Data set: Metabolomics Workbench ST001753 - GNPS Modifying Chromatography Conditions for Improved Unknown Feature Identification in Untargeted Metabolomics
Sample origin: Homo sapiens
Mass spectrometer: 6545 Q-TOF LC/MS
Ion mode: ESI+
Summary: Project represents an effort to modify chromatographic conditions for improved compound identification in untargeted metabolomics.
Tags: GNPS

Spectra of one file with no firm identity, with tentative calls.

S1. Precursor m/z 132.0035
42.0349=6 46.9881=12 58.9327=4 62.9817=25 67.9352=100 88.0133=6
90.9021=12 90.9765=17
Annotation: Likely inorganic or metal-containing ion.

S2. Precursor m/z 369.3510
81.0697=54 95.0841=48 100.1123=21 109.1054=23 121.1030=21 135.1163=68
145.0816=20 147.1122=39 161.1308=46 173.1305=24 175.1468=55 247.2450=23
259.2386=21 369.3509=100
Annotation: The ion is C27H45+.

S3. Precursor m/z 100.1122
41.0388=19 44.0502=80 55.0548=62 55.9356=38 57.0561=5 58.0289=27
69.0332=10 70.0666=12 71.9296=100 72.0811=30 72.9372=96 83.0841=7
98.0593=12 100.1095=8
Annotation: C6H14N+; most likely C6H13N as [M+H]+. No structure assigned. Some main peaks are unassigned, so the spectrum may be mixed.

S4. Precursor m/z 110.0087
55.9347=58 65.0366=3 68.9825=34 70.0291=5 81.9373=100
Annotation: Likely inorganic or metal-containing ion.

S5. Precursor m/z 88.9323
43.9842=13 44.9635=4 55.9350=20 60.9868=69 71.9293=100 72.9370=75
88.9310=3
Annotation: Likely inorganic or metal-containing ion.

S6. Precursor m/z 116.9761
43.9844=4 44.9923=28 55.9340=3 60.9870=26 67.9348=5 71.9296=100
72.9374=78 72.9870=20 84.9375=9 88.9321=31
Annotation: Likely inorganic or metal-containing ion.

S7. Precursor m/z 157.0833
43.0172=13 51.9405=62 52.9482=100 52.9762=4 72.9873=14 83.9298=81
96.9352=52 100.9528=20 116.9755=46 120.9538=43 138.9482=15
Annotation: Likely inorganic or metal-containing ion.

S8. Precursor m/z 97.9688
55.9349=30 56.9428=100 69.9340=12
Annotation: Likely inorganic or metal-containing ion.
